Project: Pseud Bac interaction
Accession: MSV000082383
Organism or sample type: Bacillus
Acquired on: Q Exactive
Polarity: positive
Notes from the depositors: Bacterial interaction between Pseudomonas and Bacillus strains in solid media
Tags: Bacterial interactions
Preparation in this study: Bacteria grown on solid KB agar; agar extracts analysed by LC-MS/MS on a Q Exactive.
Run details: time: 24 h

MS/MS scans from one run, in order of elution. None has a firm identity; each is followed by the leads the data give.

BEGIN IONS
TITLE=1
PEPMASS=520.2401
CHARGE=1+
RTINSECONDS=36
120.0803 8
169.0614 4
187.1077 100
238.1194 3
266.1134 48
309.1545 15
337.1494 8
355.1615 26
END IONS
Low-mass fragments fit 120.0803 C8H10N+.

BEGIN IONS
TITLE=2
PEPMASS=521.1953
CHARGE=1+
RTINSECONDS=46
165.9968 1
176.1581 1
275.8062 1
296.1573 6
347.1323 3
375.1266 2
393.1375 7
393.2107 18
420.1498 2
432.1487 5 C17H23N5NaO7+ (C3H7NO2 lost)
450.1591 38 C17H25N5NaO8+ (C3H5NO lost)
476.2479 15
504.2408 6
521.1960 100 C20H30N6NaO9+ precursor
END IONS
Likely formula C20H30N6O9 ([M+Na]+, ion C20H30N6NaO9+). A better scan would help confirm this.

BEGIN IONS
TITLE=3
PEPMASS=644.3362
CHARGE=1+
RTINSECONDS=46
86.0603 12 C4H8NO+
86.0971 3 C5H12N+
116.0705 6 C5H10NO2+
138.0935 2
143.0816 5 C6H11N2O2+
143.1177 5 C7H15N2O+
158.0928 5 C6H12N3O2+
171.0762 12 C7H11N2O3+
175.1188 12 C6H15N4O2+
271.1406 4
300.1178 4
457.2048 12
529.9916 3
612.2230 3
644.3375 100 C26H46N9O10+ precursor
END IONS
Likely formula C26H45N9O10 ([M+H]+, ion C26H46N9O10+). A better scan would help confirm this.
Chance of each structure for C26H45N9O10 [M+H]+: 9% CC(C)CC(NC(=O)CN)C(=O)N1CC(O)CC1C(=O)NCC(=O)NC(CCC(=O)O)C(=O)NC(CCCN=C(N)N)C(=O)O; 3% CCC(C)C(NC(=O)CN)C(=O)N1CC(O)CC1C(=O)NCC(=O)NC(CCC(=O)O)C(=O)NC(CCCNC(=N)N)C(=O)O (in silico); 88% not listed

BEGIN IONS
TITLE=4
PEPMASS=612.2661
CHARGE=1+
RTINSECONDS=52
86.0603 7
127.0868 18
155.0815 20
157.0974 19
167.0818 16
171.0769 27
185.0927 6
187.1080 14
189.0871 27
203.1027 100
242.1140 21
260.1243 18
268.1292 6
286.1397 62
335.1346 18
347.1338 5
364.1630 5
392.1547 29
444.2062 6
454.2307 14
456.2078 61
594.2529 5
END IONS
Low-mass fragments fit 171.0769 C7H11N2O3+, 167.0818 C8H11N2O2+, 157.0974 C7H13N2O2+, 155.0815 C7H11N2O2+, 127.0868 C6H11N2O+, 86.0603 C4H8NO+.

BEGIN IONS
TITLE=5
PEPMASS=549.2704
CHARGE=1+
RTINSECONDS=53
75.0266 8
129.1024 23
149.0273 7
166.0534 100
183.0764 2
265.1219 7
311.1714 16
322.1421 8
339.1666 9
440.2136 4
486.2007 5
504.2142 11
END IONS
Neutral losses: C2H7N to 504.2142. Low-mass fragments fit 129.1024 C6H13N2O+.

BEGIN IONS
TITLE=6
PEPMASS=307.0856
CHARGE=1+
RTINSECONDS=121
93.0337 3 C6H5O+
95.0602 2 C5H7N2+
96.0681 1
108.0444 3 C6H6NO+
120.0445 5 C7H6NO+
122.0713 3 C6H8N3+
123.0791 8 C6H9N3+•
124.0870 26 C6H10N3+
125.0714 1
136.0394 8 C7H6NO2+
138.0543 1
148.0503 4 C7H6N3O+
184.0064 19 C7H6NO3S+
186.0332 1
204.0439 33 C6H10N3O3S+
213.1135 1
241.1082 15 C13H13N4O+ (H2O2S lost)
307.0856 100 C13H15N4O3S+ precursor
END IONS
Likely Cc1cc(C)nc(NS(=O)(=O)c2ccc(NC=O)cc2)n1 (C13H14N4O3S, [M+H]+).
Chance of each structure for C13H14N4O3S [M+H]+: 73% Cc1cc(C)nc(NS(=O)(=O)c2ccc(NC=O)cc2)n1; 27% not listed

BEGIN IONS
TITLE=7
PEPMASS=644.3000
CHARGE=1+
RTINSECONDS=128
86.0602 22 C4H8NO+
86.0964 7 C5H12N+
111.8652 4
120.0809 17 C8H10N+
127.0867 87 C6H11N2O+
143.0811 6 C6H11N2O2+
152.8479 4
155.0814 40 C7H11N2O2+
171.0760 39 C7H11N2O3+
173.0918 32 C7H13N2O3+
211.1087 8 C10H15N2O3+
227.9984 4
229.1338 28 C14H17N2O+
257.1288 6 C15H17N2O2+
268.1310 6 C13H14N7+
290.1493 5 C15H20N3O3+
320.1606 6
325.1496 9
375.1695 5 C23H23N2O3+
444.2242 23
472.2190 100 C23H30N5O6+
644.3054 19 C30H42N7O9+ precursor
END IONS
Likely formula C30H41N7O9 ([M+H]+, ion C30H42N7O9+).

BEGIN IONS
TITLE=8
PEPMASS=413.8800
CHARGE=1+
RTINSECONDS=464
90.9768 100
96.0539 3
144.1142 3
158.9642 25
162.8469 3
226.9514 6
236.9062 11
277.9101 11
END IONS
Likely inorganic or metal-containing ion.
